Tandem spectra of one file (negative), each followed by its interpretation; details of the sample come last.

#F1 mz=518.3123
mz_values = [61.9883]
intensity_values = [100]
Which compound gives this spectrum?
Ion formula probably C29H44NO7-. Confidence 0.81. CE 27.5.

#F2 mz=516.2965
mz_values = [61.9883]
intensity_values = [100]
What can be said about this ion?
Ion formula probably C29H42NO7-. Confidence 0.81. CE 27.5.

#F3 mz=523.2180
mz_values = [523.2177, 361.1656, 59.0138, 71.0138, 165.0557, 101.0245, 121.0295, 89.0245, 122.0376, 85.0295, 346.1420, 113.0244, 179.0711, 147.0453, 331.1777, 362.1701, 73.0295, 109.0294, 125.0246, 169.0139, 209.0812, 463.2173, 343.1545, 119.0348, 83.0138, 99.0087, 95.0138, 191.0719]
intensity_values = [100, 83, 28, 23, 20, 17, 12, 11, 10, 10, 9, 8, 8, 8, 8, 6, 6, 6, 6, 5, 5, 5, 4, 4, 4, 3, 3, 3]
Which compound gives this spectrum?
[M-H]- of C26H36O11; a weak lead is Secoisolariciresinol monoglucoside, COc1cc(CC(CO)C(COC2OC(CO)C(O)C(O)C2O)Cc2ccc(O)c(OC)c2)ccc1O or something close to it. Likely class: Lignan glycosides. Confidence 0.56. CE 27.5.
Annotated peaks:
59.0138 = C2H3O2-
71.0138 = C3H3O2-
73.0295 = C3H5O2-
83.0138 = C4H3O2-
85.0295 = C4H5O2-
89.0245 = C3H5O3-
101.0245 = C4H5O3-
109.0294 = C6H5O2-
113.0244 = C5H5O3-
119.0348 = C4H7O4-
121.0295 = C7H5O2-
122.0376 = C7H6O2-•
125.0246 = C6H5O3-
147.0453 = C9H7O2-
165.0557 = C9H9O3-
169.0139 = C7H5O5-
179.0711 = C10H11O3-
331.1777 = C16H27O7-
346.1420 = C19H22O6-•
361.1656 = C20H25O6-
523.2177 = precursor
Structure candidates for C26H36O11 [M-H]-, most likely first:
Secoisolariciresinol monoglucoside, COc1cc(CC(CO)C(COC2OC(CO)C(O)C(O)C2O)Cc2ccc(O)c(OC)c2)ccc1O (0.56)
something else (0.44)

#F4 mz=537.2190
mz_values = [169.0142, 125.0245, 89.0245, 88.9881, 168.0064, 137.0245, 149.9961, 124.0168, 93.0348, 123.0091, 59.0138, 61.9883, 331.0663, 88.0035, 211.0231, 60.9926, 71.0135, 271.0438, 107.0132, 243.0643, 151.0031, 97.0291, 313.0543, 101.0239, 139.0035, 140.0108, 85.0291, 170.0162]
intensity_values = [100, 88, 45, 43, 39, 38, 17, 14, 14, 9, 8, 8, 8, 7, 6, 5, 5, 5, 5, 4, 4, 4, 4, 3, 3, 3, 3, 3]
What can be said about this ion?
Fragments with one fitting formula: 125.0245 C6H5O3-, 93.0348 C6H5O-, 89.0245 C3H5O3-, 71.0135 C3H3O2-, 59.0138 C2H3O2-. Often a marker: 89.0245 (lactate); isomers are possible. CE 27.5.

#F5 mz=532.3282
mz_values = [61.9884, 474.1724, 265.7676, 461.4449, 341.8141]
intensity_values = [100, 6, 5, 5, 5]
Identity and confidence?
Ion formula probably C30H46NO7-. Confidence 0.82. CE 27.5.

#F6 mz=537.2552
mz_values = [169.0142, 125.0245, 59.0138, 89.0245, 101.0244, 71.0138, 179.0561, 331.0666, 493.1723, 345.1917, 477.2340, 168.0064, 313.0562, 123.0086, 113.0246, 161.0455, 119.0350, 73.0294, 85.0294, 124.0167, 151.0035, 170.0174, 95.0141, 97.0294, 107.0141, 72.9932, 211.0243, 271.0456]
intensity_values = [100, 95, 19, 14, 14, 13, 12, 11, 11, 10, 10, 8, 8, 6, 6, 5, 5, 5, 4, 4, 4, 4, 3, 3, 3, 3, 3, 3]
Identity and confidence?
Ion formula probably C24H41O13-. Confidence 0.88. CE 27.5.
Annotated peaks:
59.0138 = C2H3O2-
71.0138 = C3H3O2-
73.0294 = C3H5O2-
85.0294 = C4H5O2-
89.0245 = C3H5O3-
101.0244 = C4H5O3-
113.0246 = C5H5O3-
119.0350 = C4H7O4-
125.0245 = C6H5O3-
161.0455 = C6H9O5-
169.0142 = C7H5O5-
179.0561 = C6H11O6-
345.1917 = C17H29O7-
477.2340 = C22H37O11-

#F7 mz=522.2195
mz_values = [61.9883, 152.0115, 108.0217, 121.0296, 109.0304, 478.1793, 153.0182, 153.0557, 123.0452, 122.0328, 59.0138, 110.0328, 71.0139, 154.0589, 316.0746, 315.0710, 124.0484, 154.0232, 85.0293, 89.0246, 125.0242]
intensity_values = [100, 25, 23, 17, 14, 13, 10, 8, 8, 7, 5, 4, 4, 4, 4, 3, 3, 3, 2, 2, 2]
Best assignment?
Fragments with one fitting formula: 153.0557 C8H9O3-, 123.0452 C7H7O2-. CE 27.5.

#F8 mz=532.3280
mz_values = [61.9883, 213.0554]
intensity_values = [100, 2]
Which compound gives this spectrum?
Ion formula probably C30H46NO7-. Confidence 0.83. CE 27.5.

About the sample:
Organism listed for the study: Toxicodendron succedaneum
Instrument: Q Exactive
Study: Reference metabolome of Toxicodendron succedaneum, several tissues, redundant spectra removed
